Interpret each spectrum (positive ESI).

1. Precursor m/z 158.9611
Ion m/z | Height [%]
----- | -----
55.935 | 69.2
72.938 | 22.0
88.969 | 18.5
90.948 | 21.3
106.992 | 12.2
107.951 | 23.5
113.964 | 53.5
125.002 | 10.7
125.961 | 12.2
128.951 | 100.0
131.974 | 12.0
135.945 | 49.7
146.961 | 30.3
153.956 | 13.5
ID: Likely inorganic or metal-containing ion. RT = 3 s

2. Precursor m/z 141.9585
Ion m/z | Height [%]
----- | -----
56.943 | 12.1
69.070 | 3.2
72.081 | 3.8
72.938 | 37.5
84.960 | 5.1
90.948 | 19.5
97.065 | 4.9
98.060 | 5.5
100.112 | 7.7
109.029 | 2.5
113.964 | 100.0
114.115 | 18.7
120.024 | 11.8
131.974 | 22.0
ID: Likely inorganic or metal-containing ion. RT = 26 s

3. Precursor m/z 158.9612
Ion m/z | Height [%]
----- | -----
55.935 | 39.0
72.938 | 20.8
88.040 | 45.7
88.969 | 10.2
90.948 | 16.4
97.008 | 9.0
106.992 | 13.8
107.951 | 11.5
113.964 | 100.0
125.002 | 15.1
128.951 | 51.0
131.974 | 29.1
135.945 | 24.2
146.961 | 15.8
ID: Likely inorganic or metal-containing ion. RT = 27 s

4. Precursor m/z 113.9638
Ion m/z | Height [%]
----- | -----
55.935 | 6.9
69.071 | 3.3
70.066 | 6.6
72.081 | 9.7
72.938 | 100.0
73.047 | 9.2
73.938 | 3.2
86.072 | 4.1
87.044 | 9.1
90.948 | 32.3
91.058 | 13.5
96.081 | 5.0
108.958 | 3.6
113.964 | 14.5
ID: Likely iron adduct ion: FeC2H4NO+. RT = 28 s

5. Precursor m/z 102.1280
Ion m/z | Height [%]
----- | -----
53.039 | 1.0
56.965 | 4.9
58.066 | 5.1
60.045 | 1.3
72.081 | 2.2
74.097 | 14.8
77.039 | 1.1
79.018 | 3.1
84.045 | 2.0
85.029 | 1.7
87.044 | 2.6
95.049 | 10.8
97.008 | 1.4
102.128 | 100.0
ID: Composition C6H16N+; not identified further. This scan alone may not settle the call. RT = 30 s

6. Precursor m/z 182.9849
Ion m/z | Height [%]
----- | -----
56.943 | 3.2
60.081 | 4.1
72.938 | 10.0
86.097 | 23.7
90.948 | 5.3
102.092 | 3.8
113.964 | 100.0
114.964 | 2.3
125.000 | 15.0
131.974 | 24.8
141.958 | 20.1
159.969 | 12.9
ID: Likely inorganic or metal-containing ion. RT = 34 s

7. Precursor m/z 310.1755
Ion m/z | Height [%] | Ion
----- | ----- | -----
70.066 | 80.2 | C4H8N+
71.069 | 3.8 | 
98.060 | 20.9 | C5H8NO+
116.071 | 22.9 | C5H10NO2+
126.055 | 22.9 | C6H8NO2+
136.076 | 3.9 | 
165.054 | 3.0 | 
167.118 | 5.6 | C9H15N2O+
182.081 | 2.2 | 
195.112 | 15.6 | C10H15N2O2+
213.123 | 100.0 | C10H17N2O3+ (loss of C5H7NO)
214.126 | 12.6 | 
310.175 | 42.3 | C15H24N3O4+ (precursor)
ID: [M+H]+ of C15H23N3O4; probably Pro-Pro-Pro, O=C(O)C1CCCN1C(=O)C1CCCN1C(=O)C1CCCN1 or a near isomer. Class: Polypeptides. RT = 36 s.
Candidates for C15H23N3O4 [M+H]+, with the chance of each: Pro-Pro-Pro, O=C(O)C1CCCN1C(=O)C1CCCN1C(=O)C1CCCN1, p=0.78; other, p=0.22

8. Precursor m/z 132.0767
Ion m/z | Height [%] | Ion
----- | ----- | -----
69.071 | 3.1 | 
72.938 | 26.3 | 
74.024 | 35.7 | C2H4NO2+ (loss of C2H6N2)
86.097 | 100.0 | 
87.056 | 2.6 | 
87.100 | 6.8 | 
88.022 | 5.5 | 
88.040 | 22.7 | C3H6NO2+ (loss of CH4N2)
90.055 | 91.7 | C3H8NO2+ (loss of CH2N2)
90.948 | 9.0 | 
113.964 | 21.9 | 
116.034 | 3.5 | 
122.019 | 2.9 | 
132.077 | 58.7 | C4H10N3O2+ (precursor)
ID: Composition C4H10N3O2+; not identified further. Class: Carboxylic acids and derivatives. RT = 42 s

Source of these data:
Species: Homo sapiens
Instrument: Q Exactive
Study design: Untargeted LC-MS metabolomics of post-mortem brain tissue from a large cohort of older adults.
Material: brain tissue
Dataset: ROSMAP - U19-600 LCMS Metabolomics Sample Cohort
